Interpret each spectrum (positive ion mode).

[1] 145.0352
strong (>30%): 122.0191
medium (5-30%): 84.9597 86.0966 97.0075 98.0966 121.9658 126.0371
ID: No formula scored well. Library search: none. Elutes at 37 s.

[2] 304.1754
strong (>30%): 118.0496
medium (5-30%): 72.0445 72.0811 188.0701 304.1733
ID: Best ion formula, uncertain: C14H26NO6+. Elutes at 139 s.
Chance of each structure for C14H25NO6 [M+H]+: CC(C)(C)OC(=O)CN(CC(=O)O)CC(=O)OC(C)(C)C 23%; none of these 77%
Fragment ions: 72.0445 C3H6NO+; 72.0811 C4H10N+; 118.0496 C4H8NO3+; 188.0701 C11H10NO2+; 304.1733 C14H26NO6+ precursor

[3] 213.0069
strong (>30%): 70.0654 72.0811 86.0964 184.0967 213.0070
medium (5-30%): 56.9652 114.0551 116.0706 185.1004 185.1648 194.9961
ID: No formula scored well. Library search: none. Elutes at 37 s.

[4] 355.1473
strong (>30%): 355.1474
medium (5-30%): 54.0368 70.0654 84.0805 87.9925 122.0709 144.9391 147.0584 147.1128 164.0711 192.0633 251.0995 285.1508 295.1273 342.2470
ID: Best ion formula, uncertain: C14H24N2NaO7+. This ion alone may not settle the call. Elutes at 35 s.
Fragment ions: 70.0654 C4H8N+; 84.0805 C5H10N+; 87.9925 C4HNaO+•; 147.1128 C6H15N2O2+; 164.0711 C9H10NO2+; 192.0633 C8H11NNaO3+; 251.0995 C10H16N2NaO4+; 355.1474 C14H24N2NaO7+ precursor

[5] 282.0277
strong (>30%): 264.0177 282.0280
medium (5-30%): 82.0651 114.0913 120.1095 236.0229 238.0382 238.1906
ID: Losses from the precursor: H2O to 264.0177, CO2 to 238.0382. Formula candidates: C8H12NO8S+ (82% of fragment height). Top candidate: [M+H]+ of C8H11NO8S. Assuming C8H12NO8S+: fragment formulas: 264.0177 C8H10NO7S+, 238.0382 C7H12NO6S+, 236.0229 C7H10NO6S+, 114.0913 C6H12NO+, 82.0651 C5H8N+. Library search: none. Elutes at 96 s.

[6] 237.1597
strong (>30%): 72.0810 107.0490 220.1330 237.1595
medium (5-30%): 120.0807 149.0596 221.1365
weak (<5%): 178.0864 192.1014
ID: [M+H]+ of C13H20N2O2; best candidate, uncertain: N-(4-aminobutyl)-3-(4-hydroxyphenyl)propanimidic acid, NCCCCNC(=O)CCc1ccc(O)cc1. Elutes at 36 s.
Chance of each structure for C13H20N2O2 [M+H]+: N-(4-aminobutyl)-3-(4-hydroxyphenyl)propanimidic acid, NCCCCNC(=O)CCc1ccc(O)cc1 63%; N-(4-aminobutyl)-3-(2-hydroxyphenyl)propanamide, NCCCCNC(=O)CCc1ccccc1O 4%; none of these 33%
Fragment ions: 72.0810 C4H10N+; 107.0490 C7H7O+; 120.0807 C8H10N+; 149.0596 C9H9O2+; 178.0864 C10H12NO2+; 192.1014 C11H14NO2+; 220.1330 C13H18NO2+; 237.1595 C13H21N2O2+ precursor

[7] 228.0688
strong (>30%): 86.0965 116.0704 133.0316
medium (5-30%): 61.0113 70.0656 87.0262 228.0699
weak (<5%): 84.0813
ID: Best ion formula, uncertain: C10H14NO3S+. A better scan would help confirm this. Elutes at 38 s.
Chance of each structure for C10H14NO3S [M]+: CSCCC(C(=O)O)[n+]1cccc(O)c1 (in silico) 15%; none of these 85%
Fragment ions: 61.0113 C2H5S+; 70.0656 C4H8N+; 84.0813 C5H10N+; 87.0262 C4H7S+; 116.0704 C5H10NO2+; 133.0316 C5H9O2S+; 228.0699 C10H14NO3S+ precursor

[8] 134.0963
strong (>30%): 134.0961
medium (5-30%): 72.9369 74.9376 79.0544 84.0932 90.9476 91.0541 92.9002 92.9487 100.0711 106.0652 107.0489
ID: Composition C9H12N+; not identified further. Possibly formed in the source. Elutes at 116 s.

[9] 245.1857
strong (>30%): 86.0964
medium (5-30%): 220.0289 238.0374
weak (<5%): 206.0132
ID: Ion C12H25N2O3+, likely [M+H]+ of C12H24N2O3; structure open. Likely class: Carboxylic acids and derivatives. Elutes at 95 s.
Chance of each structure for C12H24N2O3 [M+H]+: Leucylleucine, CC(C)CC(N)C(=O)NC(CC(C)C)C(=O)O 30%; H-Leu-Ile-OH, CCC(C)C(NC(=O)C(N)CC(C)C)C(=O)O 5%; H-Ile-Leu-OH, CCC(C)C(N)C(=O)NC(CC(C)C)C(=O)O 4%; CCN(CC)CCC(=O)NC(C(=O)O)C(C)C (in silico) 3%; none of these 58%
Fragment ions: 86.0964 C5H12N+

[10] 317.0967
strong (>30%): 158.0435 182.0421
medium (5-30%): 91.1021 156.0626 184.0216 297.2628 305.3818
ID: Ion C11H14N6NaO4+, likely [M+Na]+ of C11H14N6O4; structure open. Elutes at 124 s.
Fragment ions: 156.0626 C5H11NNaO3+; 158.0435 C5H5N5Na+; 182.0421 C6H9NNaO4+

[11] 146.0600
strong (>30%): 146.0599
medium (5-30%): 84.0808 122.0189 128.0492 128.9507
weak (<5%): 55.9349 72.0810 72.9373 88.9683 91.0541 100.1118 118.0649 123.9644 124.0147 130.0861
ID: Composition C9H8NO+; not identified further. Elutes at 39 s.

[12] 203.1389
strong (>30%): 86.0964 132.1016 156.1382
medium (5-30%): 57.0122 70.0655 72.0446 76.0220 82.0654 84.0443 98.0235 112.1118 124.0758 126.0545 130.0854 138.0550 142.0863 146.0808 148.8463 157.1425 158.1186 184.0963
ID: Ion C9H19N2O3+, likely [M+H]+ of C9H18N2O3; structure open. Elutes at 36 s.
Chance of each structure for C9H18N2O3 [M+H]+: Ala-Leu, CC(C)CC(NC(=O)C(C)N)C(=O)O 6%; 2-(3-aminopropanoylamino)-3-methylpentanoic acid, CCC(C)C(NC(=O)CCN)C(=O)O 5%; Ala-Ile, CCC(C)C(NC(=O)C(C)N)C(=O)O 4%; none of these 85%
Fragment ions: 70.0655 C4H8N+; 72.0446 C3H6NO+; 82.0654 C5H8N+; 84.0443 C4H6NO+; 86.0964 C5H12N+; 98.0235 C4H4NO2+; 112.1118 C7H14N+; 124.0758 C7H10NO+; 126.0545 C6H8NO2+; 130.0854 C6H12NO2+; 132.1016 C6H14NO2+; 142.0863 C7H12NO2+; 146.0808 C6H12NO3+

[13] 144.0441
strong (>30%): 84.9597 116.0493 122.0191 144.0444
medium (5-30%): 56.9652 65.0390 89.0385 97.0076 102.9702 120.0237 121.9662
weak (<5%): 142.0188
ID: Composition C9H6NO+; not identified further. Elutes at 97 s.

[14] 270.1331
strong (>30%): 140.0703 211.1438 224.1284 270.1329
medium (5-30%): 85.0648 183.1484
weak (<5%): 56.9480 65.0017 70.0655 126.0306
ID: Best ion formula, uncertain: C13H20NO5+. A better scan would help confirm this. Elutes at 41 s.
Fragment ions: 65.0017 C4HO+; 70.0655 C4H8N+; 85.0648 C5H9O+; 140.0703 C7H10NO2+; 224.1284 C12H18NO3+; 270.1329 C13H20NO5+ precursor

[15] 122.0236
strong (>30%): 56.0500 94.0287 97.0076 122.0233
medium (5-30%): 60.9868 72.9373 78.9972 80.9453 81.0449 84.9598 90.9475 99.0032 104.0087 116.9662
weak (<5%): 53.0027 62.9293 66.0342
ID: Losses from the precursor: CO to 94.0287. Fragments with one fitting formula: 94.0287 C5H4NO+, 56.0500 C3H6N+. No formula scored well. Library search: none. Elutes at 63 s.

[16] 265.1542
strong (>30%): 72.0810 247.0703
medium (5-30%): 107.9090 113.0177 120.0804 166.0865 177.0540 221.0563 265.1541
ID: Tentatively Valylphenylalanine, CC(C)C(N)C(=O)NC(Cc1ccccc1)C(=O)O or a related isomer (C14H20N2O3, [M+H]+). Likely class: Carboxylic acids and derivatives. Elutes at 118 s.
Chance of each structure for C14H20N2O3 [M+H]+: Valylphenylalanine, CC(C)C(N)C(=O)NC(Cc1ccccc1)C(=O)O 52%; none of these 48%
Fragment ions: 72.0810 C4H10N+; 120.0804 C8H10N+; 166.0865 C9H12NO2+; 177.0540 C10H9O3+; 265.1541 C14H21N2O3+ precursor

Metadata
Sample origin: Mus musculus
MS platform: Q Exactive
Sleep: ad libitum
Strain: C57BL/6N
Method: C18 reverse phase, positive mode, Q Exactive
Time: pre sleep deprivation
Material: stool
Extract: methanol-water (1:1)
Treatment: MV
Latitude and longitude as deposited: 42.06 N, 87.67 W
Project: ONR Primary - Stool
Accession: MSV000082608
